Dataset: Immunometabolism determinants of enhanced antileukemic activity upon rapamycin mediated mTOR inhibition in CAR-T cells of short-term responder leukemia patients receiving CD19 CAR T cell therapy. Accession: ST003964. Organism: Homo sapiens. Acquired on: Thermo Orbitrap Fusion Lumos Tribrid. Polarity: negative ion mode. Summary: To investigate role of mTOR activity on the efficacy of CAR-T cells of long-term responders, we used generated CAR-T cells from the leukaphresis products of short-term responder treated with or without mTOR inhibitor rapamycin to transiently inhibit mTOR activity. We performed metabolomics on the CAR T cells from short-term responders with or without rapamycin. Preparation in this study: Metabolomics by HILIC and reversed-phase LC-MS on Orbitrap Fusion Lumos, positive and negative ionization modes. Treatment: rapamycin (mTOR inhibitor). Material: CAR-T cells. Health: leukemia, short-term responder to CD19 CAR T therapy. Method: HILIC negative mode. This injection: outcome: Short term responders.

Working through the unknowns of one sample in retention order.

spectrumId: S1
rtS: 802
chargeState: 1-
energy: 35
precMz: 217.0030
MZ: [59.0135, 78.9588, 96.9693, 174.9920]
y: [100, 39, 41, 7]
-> Likely inorganic or metal-containing ion. (p = 0.80)

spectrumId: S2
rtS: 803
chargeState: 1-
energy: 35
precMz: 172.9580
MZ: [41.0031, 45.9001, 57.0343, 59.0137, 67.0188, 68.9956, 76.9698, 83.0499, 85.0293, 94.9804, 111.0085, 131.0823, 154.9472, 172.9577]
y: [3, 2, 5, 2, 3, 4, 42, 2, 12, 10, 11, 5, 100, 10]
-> Likely inorganic or metal-containing ion. (p = 0.80)

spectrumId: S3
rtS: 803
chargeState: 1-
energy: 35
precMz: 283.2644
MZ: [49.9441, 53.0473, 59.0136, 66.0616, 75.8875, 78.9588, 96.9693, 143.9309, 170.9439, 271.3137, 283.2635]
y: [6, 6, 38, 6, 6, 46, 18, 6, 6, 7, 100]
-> The ion is C18H35O2-.

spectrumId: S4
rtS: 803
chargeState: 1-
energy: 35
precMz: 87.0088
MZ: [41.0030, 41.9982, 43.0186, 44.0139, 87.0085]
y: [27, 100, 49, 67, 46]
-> The ion is C3H3O3-. Possibly formed in the source. Some main peaks are unassigned, so the spectrum may be mixed.

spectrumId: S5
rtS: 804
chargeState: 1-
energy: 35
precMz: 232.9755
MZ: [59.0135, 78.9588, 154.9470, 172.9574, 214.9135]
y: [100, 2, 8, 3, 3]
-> Low-mass fragments fit 59.0135 C2H3O2-. Candidate ion formulas, none certain: C7H5O7S- (48% of fragment height). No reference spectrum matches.

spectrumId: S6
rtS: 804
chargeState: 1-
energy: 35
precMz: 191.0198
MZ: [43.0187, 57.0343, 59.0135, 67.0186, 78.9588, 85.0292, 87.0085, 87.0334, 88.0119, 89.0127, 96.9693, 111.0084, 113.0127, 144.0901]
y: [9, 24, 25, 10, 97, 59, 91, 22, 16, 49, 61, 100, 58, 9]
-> Likely Citric acid, O=C(O)CC(O)(CC(=O)O)C(=O)O (C6H8O7, [M-H]-). (p = 0.73).
Peaks:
  m/z 111.0084 C5H3O3- (loss of CH4O4)
  m/z 87.0085 C3H3O3-
  m/z 85.0292 C4H5O2-
  m/z 67.0186 C4H3O-
  m/z 59.0135 C2H3O2- acetate or sugar cross-ring ion
  m/z 57.0343 C3H5O-
  m/z 43.0187 C2H3O-
Ranked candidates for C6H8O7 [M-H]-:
  Citric acid, O=C(O)CC(O)(CC(=O)O)C(=O)O: 0.73
  2-(dioxiran-3-ylmethyl)-2-hydroxybutanedioic acid, O=C(O)CC(O)(CC1OO1)C(=O)O: 0.06
  2-[(3R)-3,5,5-trihydroxy-2-oxooxolan-3-yl]acetic acid, O=C(O)CC1(O)CC(O)(O)OC1=O: 0.03
  2-hydroxypropane-1,1,3-tricarboxylic acid, O=C(O)CC(O)C(C(=O)O)C(=O)O: 0.03
  something else: 0.15

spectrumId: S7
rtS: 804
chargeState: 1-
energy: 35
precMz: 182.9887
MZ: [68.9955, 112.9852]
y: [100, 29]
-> The ion is C3HF6O2-. This scan alone may not settle the call. (p = 0.93).
Peaks:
  m/z 112.9852 C2F3O2- (loss of CHF3)
  m/z 68.9955 CF3-

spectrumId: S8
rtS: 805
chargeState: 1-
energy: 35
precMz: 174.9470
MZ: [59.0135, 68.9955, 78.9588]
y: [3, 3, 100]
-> Likely inorganic or metal-containing ion. This scan alone may not settle the call. (p = 0.78)
